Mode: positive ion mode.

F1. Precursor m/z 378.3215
81.070, 10 (C6H9+) | 89.060, 11 | 93.070, 14 (C7H9+) | 95.086, 12 (C7H11+) | 97.066, 7 | 99.044, 7 (C5H7O2+) | 105.070, 7 (C8H9+) | 107.086, 13 (C8H11+) | 109.065, 8 (C7H9O+) | 109.101, 12 (C8H13+) | 119.086, 7 (C9H11+) | 121.101, 10 (C9H13+) | 123.081, 7 (C8H11O+) | 125.096, 10 (C8H13O+) | 129.091, 9 (C7H13O2+) | 133.101, 9 (C10H13+) | 145.122, 100 (C8H17O2+) | 146.128, 8 | 175.015, 25 | 249.089, 7 | 253.214, 9 | 337.104, 16
Call: Ion formula probably C20H44NO5+. Estimated probability 0.56. Elutes at 311 s.

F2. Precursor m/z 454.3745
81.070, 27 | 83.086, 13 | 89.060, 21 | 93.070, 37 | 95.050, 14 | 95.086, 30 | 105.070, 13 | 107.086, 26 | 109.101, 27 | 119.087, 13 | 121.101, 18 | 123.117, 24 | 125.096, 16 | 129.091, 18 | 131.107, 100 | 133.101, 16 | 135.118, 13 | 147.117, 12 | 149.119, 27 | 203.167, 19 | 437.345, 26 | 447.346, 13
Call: Low-mass fragments fit 147.117 C11H15+, 133.101 C10H13+, 131.107 C7H15O2+, 129.091 C7H13O2+, 125.096 C8H13O+, 123.117 C9H15+, 121.101 C9H13+, 109.101 C8H13+, 107.086 C8H11+, 105.070 C8H9+, 95.086 C7H11+, 95.050 C6H7O+, 93.070 C7H9+, 89.060 C4H9O2+, 83.086 C6H11+, 81.070 C6H9+. Elutes at 312 s.

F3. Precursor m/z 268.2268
79.056, 9 | 81.070, 26 (C6H9+) | 83.087, 10 | 85.102, 13 (C6H13+) | 93.070, 14 (C7H9+) | 95.086, 32 (C7H11+) | 97.102, 11 (C7H13+) | 98.985, 100 | 107.086, 16 (C8H11+) | 109.101, 19 (C8H13+) | 113.096, 13 (C7H13O+) | 121.101, 24 (C9H13+) | 123.117, 13 (C9H15+) | 125.098, 10 | 135.117, 18 (C10H15+) | 155.107, 17 (C9H15O2+) | 155.143, 15 (C10H19O+) | 205.195, 13 (C15H25+) | 211.205, 14 (C14H27O+) | 223.205, 44 (C15H27O+) | 233.194, 9 | 251.200, 30 (C16H27O2+)
Call: Ion formula probably C16H30NO2+. Estimated probability 0.77. Elutes at 312 s.

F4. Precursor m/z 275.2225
81.070, 37 (C6H9+) | 83.086, 33 (C6H11+) | 85.102, 58 (C6H13+) | 89.060, 6 | 93.070, 7 (C7H9+) | 95.086, 98 (C7H11+) | 96.089, 9 | 97.102, 12 (C7H13+) | 107.086, 8 (C8H11+) | 109.101, 72 (C8H13+) | 110.105, 8 | 119.086, 5 (C9H11+) | 121.101, 8 (C9H13+) | 123.117, 17 (C9H15+) | 133.101, 6 (C10H13+) | 135.117, 7 (C10H15+) | 165.164, 7 (C12H21+) | 183.174, 67 (C12H23O+) | 184.178, 12 | 201.185, 16 (C12H25O2+) | 257.211, 100 (C15H29O3+) | 258.214, 24
Call: Probably MG 12:0, C15H30O4, as [M+H]+. Estimated probability 0.83. Elutes at 313 s.

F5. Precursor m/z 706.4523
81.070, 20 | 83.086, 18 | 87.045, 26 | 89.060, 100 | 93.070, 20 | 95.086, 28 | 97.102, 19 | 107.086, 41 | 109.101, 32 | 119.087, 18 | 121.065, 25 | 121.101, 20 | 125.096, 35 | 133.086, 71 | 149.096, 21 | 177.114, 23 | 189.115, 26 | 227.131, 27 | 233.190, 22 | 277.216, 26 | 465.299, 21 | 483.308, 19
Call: Candidate ion formulas, none certain: C39H64NO10+, score 0.68. Under C39H64NO10+: peaks explained: 277.216 C18H29O2+, 233.190 C16H25O+, 149.096 C10H13O+, 125.096 C8H13O+, 121.101 C9H13+, 121.065 C8H9O+, 109.101 C8H13+, 107.086 C8H11+, 97.102 C7H13+, 95.086 C7H11+, 93.070 C7H9+, 87.045 C4H7O2+, 83.086 C6H11+, 81.070 C6H9+. Elutes at 314 s.

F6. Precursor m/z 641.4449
81.070, 53 (C6H9+) | 83.086, 33 (C6H11+) | 89.060, 40 (C4H9O2+) | 93.070, 36 (C7H9+) | 95.086, 89 (C7H11+) | 97.102, 33 (C7H13+) | 107.086, 62 (C8H11+) | 109.101, 73 (C8H13+) | 119.086, 29 (C9H11+) | 121.101, 34 (C9H13+) | 125.096, 51 (C8H13O+) | 135.117, 33 (C10H15+) | 137.132, 100 (C10H17+) | 155.143, 33 (C10H19O+) | 163.112, 35 (C11H15O+) | 189.114, 32 | 227.131, 85 | 229.159, 32 (C16H21O+) | 241.159, 36 (C17H21O+) | 435.327, 41 | 623.431, 61 | 624.434, 30
Call: Ion formula probably C32H65O12+. This scan alone may not settle the call. Estimated probability 0.68. Elutes at 315 s.
Candidates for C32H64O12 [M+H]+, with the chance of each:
- CCCCCCCCCCCC(=O)OCCOCCOCCOCCOCCOCCOCCOCCOCCOCCO, p=0.48
- none of these, p=0.52

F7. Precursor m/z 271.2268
81.070, 28 (C6H9+) | 83.086, 25 (C6H11+) | 85.065, 13 (C5H9O+) | 85.102, 10 (C6H13+) | 90.055, 100 | 93.070, 9 (C7H9+) | 95.086, 41 (C7H11+) | 97.102, 30 (C7H13+) | 99.081, 12 (C6H11O+) | 104.071, 68 | 109.101, 29 (C8H13+) | 111.117, 14 (C8H15+) | 121.101, 14 (C9H13+) | 123.117, 16 (C9H15+) | 133.101, 9 (C10H13+) | 135.117, 14 (C10H15+) | 137.132, 10 (C10H17+) | 147.117, 11 (C11H15+) | 161.132, 9 | 217.195, 20 (C16H25+) | 235.205, 13 (C16H27O+) | 271.227, 33 (precursor)
Call: C16H31O3+; most likely C16H30O3 as [M+H]+. No structure assigned. Estimated probability 0.86. Elutes at 315 s.

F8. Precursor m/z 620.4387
81.070, 6 (C6H9+) | 87.045, 20 (C4H7O2+) | 89.060, 100 (C4H9O2+) | 93.070, 6 (C7H9+) | 95.086, 6 (C7H11+) | 107.086, 6 (C8H11+) | 121.065, 24 (C8H9O+) | 125.096, 7 (C8H13O+) | 131.070, 7 (C6H11O3+) | 133.086, 69 (C6H13O3+) | 147.080, 12 (C10H11O+) | 149.096, 7 (C10H13O+) | 165.091, 16 (C10H13O2+) | 177.112, 21 (C8H17O4+) | 209.117, 8 (C12H17O3+) | 227.127, 6 | 233.190, 23 (C16H25O+) | 277.216, 30 (C18H29O2+) | 278.219, 7 | 321.242, 7 (C20H33O3+) | 603.410, 14 (C32H59O10+) | 620.444, 10 (precursor)
Call: Tentatively Igepal CA, CC(C)(C)CC(C)(C)c1ccc(OCCOCCOCCOCCOCCOCCOCCOCCOCCO)cc1 (C32H58O10, [M+NH4]+). Estimated probability 0.54. Elutes at 317 s.
Candidates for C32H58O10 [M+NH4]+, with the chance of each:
- Igepal CA, CC(C)(C)CC(C)(C)c1ccc(OCCOCCOCCOCCOCCOCCOCCOCCOCCO)cc1, p=0.54
- CCCCCCCCc1ccc(OCCOCCOCCOCCOCCOCCOCCOCCOCCO)cc1, p=0.13
- none of these, p=0.33

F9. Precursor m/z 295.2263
79.055, 31 (C6H7+) | 81.034, 17 (C5H5O+) | 81.070, 51 (C6H9+) | 91.055, 20 (C7H7+) | 93.070, 54 (C7H9+) | 95.050, 24 (C6H7O+) | 95.086, 41 (C7H11+) | 99.081, 43 (C6H11O+) | 105.070, 23 (C8H9+) | 107.086, 44 (C8H11+) | 109.101, 27 (C8H13+) | 119.086, 21 (C9H11+) | 121.101, 37 (C9H13+) | 133.101, 26 (C10H13+) | 135.117, 44 (C10H15+) | 147.117, 21 (C11H15+) | 149.132, 22 (C11H17+) | 151.112, 58 (C10H15O+) | 161.132, 29 (C12H17+) | 179.143, 79 (C12H19O+) | 277.216, 100 (C18H29O2+) | 278.219, 24
Call: A weak lead: FA 18:3;O, C18H30O3, [M+H]+. Estimated probability 0.54. Elutes at 319 s.

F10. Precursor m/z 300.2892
79.055, 1 (C6H7+) | 81.070, 3 (C6H9+) | 83.086, 2 (C6H11+) | 85.102, 3 (C6H13+) | 93.070, 2 (C7H9+) | 95.086, 4 (C7H11+) | 97.065, 2 (C6H9O+) | 97.102, 2 (C7H13+) | 104.071, 24 (C4H10NO2+) | 105.075, 1 | 107.086, 3 (C8H11+) | 109.102, 5 (C8H13+) | 118.087, 3 (C5H12NO2+) | 121.101, 6 (C9H13+) | 123.117, 1 (C9H15+) | 135.117, 4 (C10H15+) | 149.132, 2 (C11H17+) | 191.179, 6 | 209.190, 3 | 240.233, 1 (C15H30NO+) | 283.227, 2 | 300.289, 100 (precursor)
Call: Ion formula C18H38NO2+; adduct and structure open. This scan alone may not settle the call. Estimated probability 0.96. Elutes at 320 s.
Candidates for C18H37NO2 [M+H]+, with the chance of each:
- 2-[dimethyl(tetradecyl)azaniumyl]acetate, CCCCCCCCCCCCCC[N+](C)(C)CC(=O)[O-], p=0.30
- none of these, p=0.70

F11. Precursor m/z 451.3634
81.070, 12 (C6H9+) | 83.086, 6 (C6H11+) | 85.065, 7 (C5H9O+) | 89.060, 37 | 91.076, 6 (C4H11O2+) | 93.070, 7 (C7H9+) | 95.086, 14 (C7H11+) | 97.103, 9 | 107.086, 11 (C8H11+) | 109.101, 16 (C8H13+) | 119.087, 8 | 121.102, 8 (C9H13+) | 127.113, 7 | 133.086, 8 | 143.107, 13 (C8H15O2+) | 145.122, 100 (C8H17O2+) | 146.128, 10 | 163.133, 27 (C8H19O3+) | 217.183, 9 | 235.190, 10 (C12H27O4+) | 373.203, 13 | 447.347, 10
Call: C24H51O7+; most likely C24H50O7 as [M+H]+. No structure assigned. Likely class: Organooxygen compounds. This scan alone may not settle the call. Estimated probability 0.90. Elutes at 320 s.
Candidates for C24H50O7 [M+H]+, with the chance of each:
- Hexaethylene glycol monododecyl ether, CCCCCCCCCCCCOCCOCCOCCOCCOCCOCCO, p=0.50
- none of these, p=0.50

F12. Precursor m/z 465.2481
89.060, 7 (C4H9O2+) | 227.200, 22 (C14H27O2+) | 228.204, 4 | 385.292, 100 (C20H42NaO5+) | 386.295, 27
Call: C20H42NaO8S+; most likely C20H42O8S as [M+Na]+. No structure assigned. Estimated probability 0.77. Elutes at 324 s.
Candidates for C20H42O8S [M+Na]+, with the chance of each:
- CCCCCCCCCCCCOCCOCCOCCOCCOS(=O)(=O)O, p=0.23
- none of these, p=0.77

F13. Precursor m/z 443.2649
81.070, 5 (C6H9+) | 83.086, 4 | 85.029, 4 | 85.102, 16 (C6H13+) | 89.060, 100 (C4H9O2+) | 90.063, 5 | 93.070, 5 (C7H9+) | 95.086, 7 (C7H11+) | 97.065, 4 (C6H9O+) | 97.102, 6 (C7H13+) | 107.071, 7 (C4H11O3+) | 107.086, 7 (C8H11+) | 109.101, 5 (C8H13+) | 121.101, 5 (C9H13+) | 133.086, 42 (C6H13O3+) | 151.097, 6 (C6H15O4+) | 177.112, 11 (C8H17O4+) | 195.123, 37 (C8H19O5+) | 196.126, 4 | 257.247, 4 | 363.310, 33 (C20H43O5+) | 364.314, 10
Call: [M+H]+ of C20H42O8S; probably CCCCCCCCCCCCOCCOCCOCCOCCOS(=O)(=O)O or a near isomer. Estimated probability 0.72. Elutes at 325 s.
Candidates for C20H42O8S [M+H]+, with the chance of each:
- CCCCCCCCCCCCOCCOCCOCCOCCOS(=O)(=O)O, p=0.72
- none of these, p=0.28

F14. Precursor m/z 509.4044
75.045, 5 (C3H7O2+) | 89.060, 11 | 113.096, 4 | 129.091, 12 (C7H13O2+) | 131.107, 100 (C7H15O2+) | 132.110, 9 | 145.122, 14 (C8H17O2+) | 149.117, 26 (C7H17O3+) | 203.164, 10 (C11H23O3+) | 221.175, 11 (C11H25O4+) | 293.232, 6 (C15H33O5+) | 447.347, 4
Call: C27H57O8+; most likely C27H56O8 as [M+H]+. No structure assigned. Likely class: Organooxygen compounds. Estimated probability 0.79. Elutes at 325 s.
Candidates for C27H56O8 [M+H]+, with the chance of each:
- OCCCCOCCCCOCCCCOCCCCOCCCCOCCCCOCCCO (in silico), p=0.15
- none of these, p=0.85

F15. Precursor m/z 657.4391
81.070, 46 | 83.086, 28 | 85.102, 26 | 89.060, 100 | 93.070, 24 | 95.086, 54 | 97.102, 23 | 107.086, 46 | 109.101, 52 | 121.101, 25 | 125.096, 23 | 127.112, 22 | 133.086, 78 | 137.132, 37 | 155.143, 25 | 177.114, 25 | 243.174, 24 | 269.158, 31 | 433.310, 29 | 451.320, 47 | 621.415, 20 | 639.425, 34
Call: Low-mass fragments fit 137.132 C10H17+, 133.086 C6H13O3+, 127.112 C8H15O+, 125.096 C8H13O+, 121.101 C9H13+, 109.101 C8H13+, 107.086 C8H11+, 97.102 C7H13+, 95.086 C7H11+, 93.070 C7H9+, 89.060 C4H9O2+, 85.102 C6H13+, 83.086 C6H11+, 81.070 C6H9+. Candidate ion formulas, none certain: C31H67N2O8P2+, score 0.09. Elutes at 327 s.

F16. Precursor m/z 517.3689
80.055, 2 | 81.071, 3 (C6H9+) | 83.086, 3 (C6H11+) | 85.102, 3 (C6H13+) | 87.045, 2 (C4H7O2+) | 89.060, 17 (C4H9O2+) | 95.086, 5 (C7H11+) | 97.102, 5 (C7H13+) | 102.068, 2 | 107.086, 3 (C8H11+) | 109.101, 3 (C8H13+) | 111.082, 2 | 121.103, 2 | 125.096, 6 (C8H13O+) | 133.086, 9 (C6H13O3+) | 177.112, 3 (C8H17O4+) | 189.112, 5 (C9H17O4+) | 227.128, 6 (C12H19O4+) | 245.138, 9 (C12H21O5+) | 299.061, 5 | 481.353, 3 | 517.371, 100 (precursor)
Call: Ion formula probably C26H54NaO8+. Another ion of the same compound would help confirm this. Estimated probability 0.52. Elutes at 327 s.

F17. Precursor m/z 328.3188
76.040, 2 (C2H6NO2+) | 81.070, 4 (C6H9+) | 83.086, 2 (C6H11+) | 85.102, 3 (C6H13+) | 93.070, 2 (C7H9+) | 95.086, 5 (C7H11+) | 97.102, 2 (C7H13+) | 104.071, 22 (C4H10NO2+) | 107.086, 2 (C8H11+) | 109.103, 3 | 119.087, 1 | 121.102, 2 (C9H13+) | 123.118, 1 | 133.103, 1 | 135.118, 2 | 147.119, 1 | 171.014, 3 | 187.148, 2 | 239.116, 1 | 268.264, 3 (C17H34NO+) | 312.326, 4 | 328.321, 100 (precursor)
Call: C20H42NO2+; most likely C20H41NO2 as [M+H]+. No structure assigned. Estimated probability 0.74. Elutes at 328 s.

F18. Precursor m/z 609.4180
81.070, 23 (C6H9+) | 83.086, 16 (C6H11+) | 89.060, 17 | 93.070, 16 (C7H9+) | 95.086, 32 (C7H11+) | 101.071, 11 | 105.070, 20 (C8H9+) | 107.086, 25 (C8H11+) | 109.102, 28 (C8H13+) | 119.086, 21 (C9H11+) | 121.101, 19 (C9H13+) | 123.117, 13 (C9H15+) | 133.101, 16 (C10H13+) | 135.117, 12 (C10H15+) | 137.132, 15 (C10H17+) | 145.101, 13 (C11H13+) | 147.117, 14 (C11H15+) | 229.159, 12 (C16H21O+) | 435.326, 14 (C30H43O2+) | 591.406, 27 (C38H55O5+) | 592.407, 14 | 609.417, 100 (precursor)
Call: Ion formula probably C38H57O6+. Estimated probability 0.64. Elutes at 328 s.

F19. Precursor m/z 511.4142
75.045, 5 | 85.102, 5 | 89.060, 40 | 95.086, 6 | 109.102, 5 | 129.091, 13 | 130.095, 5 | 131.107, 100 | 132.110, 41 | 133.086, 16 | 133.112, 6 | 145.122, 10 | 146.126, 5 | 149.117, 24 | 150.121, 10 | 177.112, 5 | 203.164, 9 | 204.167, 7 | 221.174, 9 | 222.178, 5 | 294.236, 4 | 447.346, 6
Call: Low-mass fragments fit 149.117 C7H17O3+, 145.122 C8H17O2+, 133.086 C6H13O3+, 131.107 C7H15O2+, 129.091 C7H13O2+, 95.086 C7H11+, 89.060 C4H9O2+. Elutes at 328 s.

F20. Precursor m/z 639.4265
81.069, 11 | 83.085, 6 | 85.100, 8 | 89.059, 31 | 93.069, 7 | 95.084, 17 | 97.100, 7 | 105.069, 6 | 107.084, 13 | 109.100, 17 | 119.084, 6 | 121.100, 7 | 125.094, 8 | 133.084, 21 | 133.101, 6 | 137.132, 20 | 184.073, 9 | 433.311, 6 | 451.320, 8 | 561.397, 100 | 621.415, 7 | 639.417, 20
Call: Low-mass fragments fit 137.132 C10H17+, 133.101 C10H13+. Elutes at 328 s.

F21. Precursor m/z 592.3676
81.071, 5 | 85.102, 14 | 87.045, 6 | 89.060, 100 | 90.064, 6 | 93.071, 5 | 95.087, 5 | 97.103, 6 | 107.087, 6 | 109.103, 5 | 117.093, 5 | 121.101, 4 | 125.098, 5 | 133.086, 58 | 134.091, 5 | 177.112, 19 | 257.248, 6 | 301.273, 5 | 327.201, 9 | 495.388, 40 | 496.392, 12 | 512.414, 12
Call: Low-mass fragments fit 133.086 C6H13O3+, 89.060 C4H9O2+, 85.102 C6H13+. Elutes at 328 s.

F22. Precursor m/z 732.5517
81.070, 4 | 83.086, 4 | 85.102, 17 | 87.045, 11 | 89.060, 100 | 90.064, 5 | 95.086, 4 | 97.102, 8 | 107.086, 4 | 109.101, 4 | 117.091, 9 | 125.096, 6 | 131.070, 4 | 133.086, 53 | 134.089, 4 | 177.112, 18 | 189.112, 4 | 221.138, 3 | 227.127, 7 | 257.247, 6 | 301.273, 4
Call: Candidate ion formulas, none certain: C40H79NO8P+, score 0.63. The first would be C40H78NO8P as [M+H]+. Under C40H79NO8P+: fragments: 301.273 C18H37O3+, 257.247 C16H33O2+, 227.127 C12H19O4+, 189.112 C9H17O4+, 131.070 C6H11O3+, 125.096 C8H13O+, 117.091 C6H13O2+, 109.101 C8H13+, 97.102 C7H13+, 95.086 C7H11+, 87.045 C4H7O2+, 85.102 C6H13+, 83.086 C6H11+. Elutes at 330 s.

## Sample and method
Species: Homo sapiens
Acquired on: Q Exactive
Preparation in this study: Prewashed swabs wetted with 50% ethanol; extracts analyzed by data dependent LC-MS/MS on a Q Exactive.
Extract: 50% ethanol swab
Material: skin and surface swab
Dataset: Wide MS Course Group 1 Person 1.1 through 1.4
